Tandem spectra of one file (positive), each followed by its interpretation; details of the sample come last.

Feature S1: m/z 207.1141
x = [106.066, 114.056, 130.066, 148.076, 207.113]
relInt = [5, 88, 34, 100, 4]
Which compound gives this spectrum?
[M+H]+ of C11H14N2O2; best candidate, uncertain: N-Acetylkynuramine, CC(=O)NCCC(=O)c1ccccc1N. tR 3.2 min.
Structure candidates for C11H14N2O2 [M+H]+, most likely first: 0.66 N-Acetylkynuramine, CC(=O)NCCC(=O)c1ccccc1N; 0.34 something else
Peaks: 106.066 = C7H8N+; 114.056 = C5H8NO2+ (C6H7N lost); 130.066 = C9H8N+ (C2H7NO2 lost); 148.076 = C9H10NO+ (C2H5NO lost); 207.113 = C11H15N2O2+ (precursor)

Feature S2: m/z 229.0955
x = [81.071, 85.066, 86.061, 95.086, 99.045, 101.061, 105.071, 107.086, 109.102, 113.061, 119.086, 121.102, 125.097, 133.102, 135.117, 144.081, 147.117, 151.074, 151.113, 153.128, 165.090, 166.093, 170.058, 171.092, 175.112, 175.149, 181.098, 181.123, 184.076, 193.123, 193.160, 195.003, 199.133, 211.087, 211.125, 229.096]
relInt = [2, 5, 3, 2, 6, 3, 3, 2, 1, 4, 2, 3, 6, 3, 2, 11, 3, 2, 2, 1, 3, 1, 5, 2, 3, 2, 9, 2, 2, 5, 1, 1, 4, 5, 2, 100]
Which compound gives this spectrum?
[M+Na]+ of C11H14N2O2; best candidate, uncertain: N-Acetylkynuramine, CC(=O)NCCC(=O)c1ccccc1N. This ion alone may not settle the call. tR 3.2 min.
Peaks: 81.071 = C6H9+; 85.066 = C5H9O+; 86.061 = C4H8NO+; 95.086 = C7H11+; 99.045 = C5H7O2+; 101.061 = C5H9O2+; 105.071 = C8H9+; 107.086 = C8H11+; 109.102 = C8H13+; 113.061 = C6H9O2+; 119.086 = C9H11+; 121.102 = C9H13+; 125.097 = C8H13O+; 133.102 = C10H13+ (CHN2NaO2 lost); 144.081 = C10H10N+ (CH4NNaO2 lost); 151.074 = C7H12NaO2+ (C4H2N2 lost); 170.058 = C9H9NNaO+ (C2H5NO lost); 171.092 = C11H11N2+ (H3NaO2 lost); 181.098 = C9H13N2O2+ (C2HNa lost); 229.096 = C11H14N2NaO2+ (precursor)

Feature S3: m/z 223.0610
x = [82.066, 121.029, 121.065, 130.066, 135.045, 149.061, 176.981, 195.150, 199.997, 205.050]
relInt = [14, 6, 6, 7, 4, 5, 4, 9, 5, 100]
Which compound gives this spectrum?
Ion formula probably C11H11O5+. This spectrum alone may not be enough to confirm it. tR 3.2 min.
Peaks: 121.029 = C7H5O2+; 121.065 = C8H9O+; 149.061 = C9H9O2+ (C2H2O3 lost); 205.050 = C11H9O4+ (H2O lost)

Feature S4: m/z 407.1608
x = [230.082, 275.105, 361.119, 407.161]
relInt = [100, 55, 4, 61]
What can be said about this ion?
Formula candidates: C21H22F3N2O3+, score 0.57; C23H23N2O5+, score 0.25; C15H27N4O7S+, score 0.12. The first would be C21H21F3N2O3 as [M+H]+. If C21H22F3N2O3+: fragment formulas: 361.119 C19H16F3N2O2+, 275.105 C17H14F3+, 230.082 C13H12NO3+. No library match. tR 3.2 min.

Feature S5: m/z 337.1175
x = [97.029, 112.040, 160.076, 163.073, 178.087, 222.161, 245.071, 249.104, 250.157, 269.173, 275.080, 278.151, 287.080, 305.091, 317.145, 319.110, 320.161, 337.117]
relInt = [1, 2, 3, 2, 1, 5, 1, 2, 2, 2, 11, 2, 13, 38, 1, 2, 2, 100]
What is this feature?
Ion C17H18N2NaO4+, likely [M+Na]+ of C17H18N2O4; structure open. tR 3.3 min.
Structure candidates for C17H18N2O4 [M+Na]+, most likely first: 0.16 COC(CC(=O)c1nccc2c1[nH]c1ccccc12)C(O)CO (in silico); 0.84 something else
Peaks: 160.076 = C10H10NO+; 163.073 = C8H12NaO2+; 249.104 = C16H13N2O+ (CH5NaO3 lost); 275.080 = C15H12N2NaO2+ (C2H6O2 lost); 305.091 = C16H14N2NaO3+ (CH4O lost); 337.117 = C17H18N2NaO4+ (precursor)

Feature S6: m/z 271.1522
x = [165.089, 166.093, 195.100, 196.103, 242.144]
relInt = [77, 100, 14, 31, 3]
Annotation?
Ion formula probably C10H19N6O3+. This ion alone may not settle the call. tR 3.3 min.

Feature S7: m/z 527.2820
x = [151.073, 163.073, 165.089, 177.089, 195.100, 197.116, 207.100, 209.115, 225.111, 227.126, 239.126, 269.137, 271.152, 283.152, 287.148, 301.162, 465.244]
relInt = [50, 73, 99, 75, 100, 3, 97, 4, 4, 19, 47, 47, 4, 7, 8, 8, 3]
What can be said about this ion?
Formula: undetermined. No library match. tR 3.3 min.

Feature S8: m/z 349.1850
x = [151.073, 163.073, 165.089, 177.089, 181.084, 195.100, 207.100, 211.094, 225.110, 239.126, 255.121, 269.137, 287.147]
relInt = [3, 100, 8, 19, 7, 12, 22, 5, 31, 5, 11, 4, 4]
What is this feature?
[M+H]+ of C12H24N6O6; a weak lead is COCN(CO)c1nc(N(CO)CO)nc(N(COC)COC)n1 or something close to it. Class: Organonitrogen compounds. tR 3.3 min.
Structure candidates for C12H24N6O6 [M+H]+, most likely first: 0.30 COCN(CO)c1nc(N(CO)COC)nc(N(CO)COC)n1; 0.26 COCN(CO)c1nc(N(CO)CO)nc(N(COC)COC)n1; 0.44 something else
Peaks: 163.073 = C6H7N6+; 177.089 = C7H9N6+; 207.100 = C7H15N2O5+; 211.094 = C6H15N2O6+; 225.110 = C7H17N2O6+; 255.121 = C9H15N6O3+ (C3H10O3 lost); 269.137 = C10H17N6O3+ (C2H8O3 lost)

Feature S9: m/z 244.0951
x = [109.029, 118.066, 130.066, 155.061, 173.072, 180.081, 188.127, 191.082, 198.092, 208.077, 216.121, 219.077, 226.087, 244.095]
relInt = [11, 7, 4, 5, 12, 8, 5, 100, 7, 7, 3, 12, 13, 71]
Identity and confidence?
Small ions: 118.066 C8H8N+, 109.029 C6H5O2+. Formula: undetermined. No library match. tR 3.3 min.

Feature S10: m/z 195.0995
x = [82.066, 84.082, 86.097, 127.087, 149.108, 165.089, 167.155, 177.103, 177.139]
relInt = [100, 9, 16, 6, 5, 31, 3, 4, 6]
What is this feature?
Precursor loses CH2O to 165.089. Small ions: 127.087 C6H11N2O+. Formula candidates: C7H11N6O+, score 0.38. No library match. tR 3.3 min.

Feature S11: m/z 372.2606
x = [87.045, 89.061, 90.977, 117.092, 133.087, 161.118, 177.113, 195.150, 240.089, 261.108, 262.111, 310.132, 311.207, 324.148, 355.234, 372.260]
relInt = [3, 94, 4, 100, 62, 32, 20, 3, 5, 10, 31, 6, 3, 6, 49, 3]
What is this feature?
[M+NH4]+ of C16H34O8; best candidate, uncertain: CCOCCOCCOCCOCCOCCOCCOCCO. tR 3.3 min.
Structure candidates for C16H34O8 [M+NH4]+, most likely first: 0.70 CCOCCOCCOCCOCCOCCOCCOCCO; 0.30 something else
Peaks: 89.061 = C4H9O2+; 117.092 = C6H13O2+; 133.087 = C6H13O3+; 161.118 = C8H17O3+; 177.113 = C8H17O4+; 355.234 = C16H35O8+ (NH3 lost); 372.260 = C16H38NO8+ (precursor)

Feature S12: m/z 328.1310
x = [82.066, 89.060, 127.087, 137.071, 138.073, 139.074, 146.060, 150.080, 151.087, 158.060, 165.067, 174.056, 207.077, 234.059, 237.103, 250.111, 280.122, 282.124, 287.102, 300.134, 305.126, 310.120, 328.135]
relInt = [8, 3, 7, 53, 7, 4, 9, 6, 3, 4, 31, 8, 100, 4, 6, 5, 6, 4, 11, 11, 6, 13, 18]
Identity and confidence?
Ion C17H18N3O4+, likely [M+H]+ of C17H17N3O4; structure open. tR 3.3 min.
Peaks: 82.066 = C5H8N+; 127.087 = C6H11N2O+; 137.071 = C7H9N2O+; 146.060 = C9H8NO+; 158.060 = C10H8NO+; 165.067 = C8H9N2O2+; 174.056 = C10H8NO2+; 207.077 = C10H11N2O3+; 237.103 = C15H13N2O+ (C2H5NO3 lost); 310.120 = C17H16N3O3+ (H2O lost)

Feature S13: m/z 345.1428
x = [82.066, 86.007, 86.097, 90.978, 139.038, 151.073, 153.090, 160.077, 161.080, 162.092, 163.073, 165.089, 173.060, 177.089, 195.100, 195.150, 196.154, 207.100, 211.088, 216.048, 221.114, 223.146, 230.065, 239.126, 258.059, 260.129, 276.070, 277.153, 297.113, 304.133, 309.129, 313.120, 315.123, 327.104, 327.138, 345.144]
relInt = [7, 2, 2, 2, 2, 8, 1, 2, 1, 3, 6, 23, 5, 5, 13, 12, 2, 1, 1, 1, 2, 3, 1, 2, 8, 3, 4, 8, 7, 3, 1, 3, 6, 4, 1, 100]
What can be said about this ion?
Small ions: 86.097 C5H12N+, 82.066 C5H8N+. Formula: undetermined. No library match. tR 3.3 min.

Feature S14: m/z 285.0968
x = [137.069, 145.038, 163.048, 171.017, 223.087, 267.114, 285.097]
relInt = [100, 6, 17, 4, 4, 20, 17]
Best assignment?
Ion C12H14N4NaO3+, likely [M+Na]+ of C12H14N4O3; structure open. tR 3.4 min.
Peaks: 137.069 = C5H10N2NaO+; 145.038 = C6H6N2NaO+; 163.048 = C6H8N2NaO2+; 285.097 = C12H14N4NaO3+ (precursor)

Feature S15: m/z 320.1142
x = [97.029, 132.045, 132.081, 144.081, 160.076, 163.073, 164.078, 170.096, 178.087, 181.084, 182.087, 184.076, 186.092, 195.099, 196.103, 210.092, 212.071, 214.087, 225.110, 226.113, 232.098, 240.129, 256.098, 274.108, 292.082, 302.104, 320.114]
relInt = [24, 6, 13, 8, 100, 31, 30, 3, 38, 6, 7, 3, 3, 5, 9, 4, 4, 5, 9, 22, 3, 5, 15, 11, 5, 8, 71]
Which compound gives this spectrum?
Ion C16H18NO6+, likely [M+H]+ of C16H17NO6; structure open. tR 3.4 min.
Peaks: 97.029 = C5H5O2+; 132.045 = C8H6NO+; 132.081 = C9H10N+; 144.081 = C10H10N+; 160.076 = C10H10NO+; 178.087 = C10H12NO2+; 210.092 = C14H12NO+; 214.087 = C13H12NO2+; 256.098 = C15H14NO3+ (CH2O2 + H2O lost); 274.108 = C15H16NO4+ (CH2O2 lost); 292.082 = C14H14NO6+ (C2H4 lost); 302.104 = C16H16NO5+ (H2O lost); 320.114 = C16H18NO6+ (precursor)

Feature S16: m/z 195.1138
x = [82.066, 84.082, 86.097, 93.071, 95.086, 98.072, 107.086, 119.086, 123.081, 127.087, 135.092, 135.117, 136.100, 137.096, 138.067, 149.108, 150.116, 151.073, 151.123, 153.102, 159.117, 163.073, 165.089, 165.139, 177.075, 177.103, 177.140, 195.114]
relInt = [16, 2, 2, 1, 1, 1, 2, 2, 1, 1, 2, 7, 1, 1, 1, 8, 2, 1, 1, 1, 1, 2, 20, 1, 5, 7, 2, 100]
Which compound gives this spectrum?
Ion C10H15N2O2+, likely [M+H]+ of C10H14N2O2; structure open. tR 3.4 min.
Peaks: 82.066 = C5H8N+; 84.082 = C5H10N+; 86.097 = C5H12N+; 93.071 = C7H9+; 107.086 = C8H11+ (C2H4N2O2 lost); 119.086 = C9H11+ (CH4N2O2 lost); 123.081 = C8H11O+ (C2H4N2O lost); 127.087 = C6H11N2O+ (C4H4O lost); 135.092 = C8H11N2+ (C2H4O2 lost); 137.096 = C9H13O+ (CH2N2O lost); 149.108 = C9H13N2+ (CH2O2 lost); 150.116 = C9H14N2+•; 151.123 = C9H15N2+ (CO2 lost); 153.102 = C8H13N2O+ (C2H2O lost); 177.103 = C10H13N2O+ (H2O lost); 195.114 = C10H15N2O2+ (precursor)

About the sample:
The study covers: Epicoccum, Bacillus
Mass spectrometer: Q Exactive
Preparation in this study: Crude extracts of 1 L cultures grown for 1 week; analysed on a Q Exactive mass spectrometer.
Time: 1 week
Material: crude extract of culture
Setting: light
Study: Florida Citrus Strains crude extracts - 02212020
Keywords: citrus
Accession: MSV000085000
